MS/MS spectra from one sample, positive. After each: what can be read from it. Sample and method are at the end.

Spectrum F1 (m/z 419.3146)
> 57.070 = 35 = C4H9+
> 71.086 = 86 = C5H11+
> 81.070 = 2
> 85.101 = 46 = C6H13+
> 95.085 = 3
> 127.148 = 3
> 149.023 = 100 = C8H5O3+
> 150.026 = 2
> 167.034 = 3
ID: Likely formula C26H42O4 ([M+H]+, ion C26H43O4+). Retention 6.6 min.
Possible structures for C26H42O4 [M+H]+ (probability): Diisononyl phthalate, CC(C)CCCCCCOC(=O)c1ccccc1C(=O)OCCCCCCC(C)C, p=0.30; Bis(3,5,5-trimethylhexyl) phthalate, CC(CCOC(=O)c1ccccc1C(=O)OCCC(C)CC(C)(C)C)CC(C)(C)C, p=0.05; bis(2,4-dimethylheptyl) benzene-1,2-dicarboxylate, CCCC(C)CC(C)COC(=O)c1ccccc1C(=O)OCC(C)CC(C)CCC, p=0.03; other, p=0.62

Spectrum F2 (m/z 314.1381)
> 91.054 = 36 = C7H7+
> 92.057 = 5
> 117.070 = 2
> 149.023 = 14 = C8H5O3+
> 268.097 = 100 = C16H14NO3+ loss of C2H6O
> 268.912 = 3
> 269.100 = 9
> 286.107 = 60 = C16H16NO4+ loss of C2H4
> 287.111 = 6
ID: [M+H]+ of C18H19NO4; best candidate, uncertain: Coumarin 314, CCOC(=O)c1cc2cc3c4c(c2oc1=O)CCCN4CCC3. Class: Coumarins and derivatives. Retention 6.7 min.
Possible structures for C18H19NO4 [M+H]+ (probability): Coumarin 314, CCOC(=O)c1cc2cc3c4c(c2oc1=O)CCCN4CCC3, p=0.50; other, p=0.50

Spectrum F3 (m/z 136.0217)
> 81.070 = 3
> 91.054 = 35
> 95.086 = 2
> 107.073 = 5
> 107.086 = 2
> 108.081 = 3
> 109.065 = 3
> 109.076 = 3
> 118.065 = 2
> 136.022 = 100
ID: Best ion formula, uncertain: C7H6NS+. The call may need more than this one scan. Retention 6.7 min.

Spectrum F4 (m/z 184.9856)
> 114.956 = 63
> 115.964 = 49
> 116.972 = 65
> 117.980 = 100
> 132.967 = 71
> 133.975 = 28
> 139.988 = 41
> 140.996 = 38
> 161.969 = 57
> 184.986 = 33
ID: Reads as inorganic or metal-containing ion. Retention 6.7 min.

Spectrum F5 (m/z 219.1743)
> 57.070 = 10 = C4H9+
> 87.044 = 3
> 113.060 = 13
> 121.101 = 2 = C9H13+ loss of C6H10O
> 135.117 = 3 = C10H15+ loss of C5H8O
> 155.933 = 2
> 163.111 = 3 = C11H15O+ loss of C4H8
> 178.949 = 2
> 203.142 = 4 = C14H19O+ loss of CH4
> 219.174 = 100 = C15H23O+ (precursor)
ID: Composition C15H23O+; not identified further. Retention 6.8 min.

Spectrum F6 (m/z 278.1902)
> 91.054 = 19 = C7H7+
> 105.070 = 17 = C8H9+
> 117.070 = 15 = C9H9+
> 124.087 = 10
> 149.023 = 42
> 156.011 = 11
> 191.085 = 8 = C15H11+ loss of C5H13N
> 204.044 = 25
> 233.132 = 32 = C18H17+ loss of C2H7N
> 278.190 = 100 = C20H24N+ (precursor)
ID: Composition C20H24N+; not identified further. Class: Dibenzocycloheptenes. Retention 6.9 min.

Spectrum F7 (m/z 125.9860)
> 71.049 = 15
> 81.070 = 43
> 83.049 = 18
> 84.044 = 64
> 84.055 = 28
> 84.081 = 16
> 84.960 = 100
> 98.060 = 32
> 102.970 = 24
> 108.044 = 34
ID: No formula scored well. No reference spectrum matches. Retention 6.9 min.

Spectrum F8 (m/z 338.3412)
> 57.070 = 29 = C4H9+
> 69.070 = 34 = C5H9+
> 81.070 = 31 = C6H9+
> 83.085 = 55 = C6H11+
> 95.086 = 38 = C7H11+
> 97.101 = 38 = C7H13+
> 111.117 = 30 = C8H15+
> 303.304 = 29 = C22H39+ loss of H2O + NH3
> 321.314 = 33
> 338.342 = 100 = C22H44NO+ (precursor)
ID: Likely formula C22H43NO ([M+H]+, ion C22H44NO+). Class: Fatty Acyls. Retention 6.9 min.

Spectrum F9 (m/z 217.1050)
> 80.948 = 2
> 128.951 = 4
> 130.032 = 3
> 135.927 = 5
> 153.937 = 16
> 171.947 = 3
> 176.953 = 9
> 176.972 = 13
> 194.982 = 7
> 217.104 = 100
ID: Best ion formula, uncertain: C8H18NaO5+. The call may need more than this one scan. Retention 6.9 min.

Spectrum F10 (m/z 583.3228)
> 57.070 = 17 = C4H9+
> 71.086 = 13 = C5H11+
> 81.070 = 8 = C6H9+
> 85.101 = 9 = C6H13+
> 95.086 = 11 = C7H11+
> 98.984 = 21 = H4O4P+
> 109.101 = 8 = C8H13+
> 155.010 = 100 = C3H8O5P+
> 341.305 = 59 = C21H41O3+
> 342.308 = 8
ID: Probably LPI 18:0, C27H53O12P, as [M+H-H2O]+. Retention 6.9 min.

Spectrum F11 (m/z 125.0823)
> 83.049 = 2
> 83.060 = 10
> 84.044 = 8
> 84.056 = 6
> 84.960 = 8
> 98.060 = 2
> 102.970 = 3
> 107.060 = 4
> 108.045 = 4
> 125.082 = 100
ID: Small ions: 98.060 C5H8NO+, 84.056 C3H6N3+, 84.044 C4H6NO+, 83.060 C4H7N2+, 83.049 C5H7O+. Commonly read as 84.044 (glutamate or glutamine fragment), though other structures fit. No formula scored well. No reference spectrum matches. Retention 7.0 min.

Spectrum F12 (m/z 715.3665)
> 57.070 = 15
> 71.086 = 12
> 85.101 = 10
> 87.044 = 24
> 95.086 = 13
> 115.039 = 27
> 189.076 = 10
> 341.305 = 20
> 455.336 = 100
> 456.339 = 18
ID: Small ions: 115.039 C5H7O3+, 95.086 C7H11+, 87.044 C4H7O2+, 85.101 C6H13+, 71.086 C5H11+, 57.070 C4H9+. Formula candidates: C39H55O12+ (100% of fragment height). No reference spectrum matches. Retention 7.0 min.

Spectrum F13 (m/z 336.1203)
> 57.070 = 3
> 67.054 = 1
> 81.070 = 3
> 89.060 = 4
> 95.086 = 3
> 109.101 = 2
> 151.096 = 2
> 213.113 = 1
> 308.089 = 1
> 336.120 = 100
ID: Precursor loses C2H4 to 308.089. Small ions: 151.096 C6H15O4+, 109.101 C8H13+, 95.086 C7H11+, 89.060 C4H9O2+, 81.070 C6H9+, 67.054 C5H7+, 57.070 C4H9+. Commonly read as 89.060 (polyethylene glycol unit), though other structures fit. Formula candidates: C18H19NNaO4+ (86% of fragment height); C13H23NO7P+ (86% of fragment height). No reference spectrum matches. Retention 7.0 min.

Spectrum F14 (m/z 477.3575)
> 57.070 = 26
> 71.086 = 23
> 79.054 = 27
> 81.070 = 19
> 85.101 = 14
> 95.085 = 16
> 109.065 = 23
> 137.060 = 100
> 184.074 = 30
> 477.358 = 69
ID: Formula candidates: C29H49O5+ (84% of fragment height). If C29H49O5+: peaks explained: 137.060 C8H9O2+, 109.065 C7H9O+, 95.085 C7H11+, 85.101 C6H13+, 81.070 C6H9+, 79.054 C6H7+, 71.086 C5H11+, 57.070 C4H9+. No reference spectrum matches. Retention 7.0 min.

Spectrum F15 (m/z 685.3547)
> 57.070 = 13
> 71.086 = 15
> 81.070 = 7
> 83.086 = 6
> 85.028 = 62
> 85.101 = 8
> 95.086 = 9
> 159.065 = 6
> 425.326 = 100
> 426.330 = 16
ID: Small ions: 159.065 C7H11O4+, 95.086 C7H11+, 85.101 C6H13+, 85.028 C4H5O2+, 83.086 C6H11+, 81.070 C6H9+, 71.086 C5H11+, 57.070 C4H9+. Formula candidates: C36H54NaO11+ (97% of fragment height). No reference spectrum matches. Retention 7.0 min.

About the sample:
Instrument: Q Exactive
Study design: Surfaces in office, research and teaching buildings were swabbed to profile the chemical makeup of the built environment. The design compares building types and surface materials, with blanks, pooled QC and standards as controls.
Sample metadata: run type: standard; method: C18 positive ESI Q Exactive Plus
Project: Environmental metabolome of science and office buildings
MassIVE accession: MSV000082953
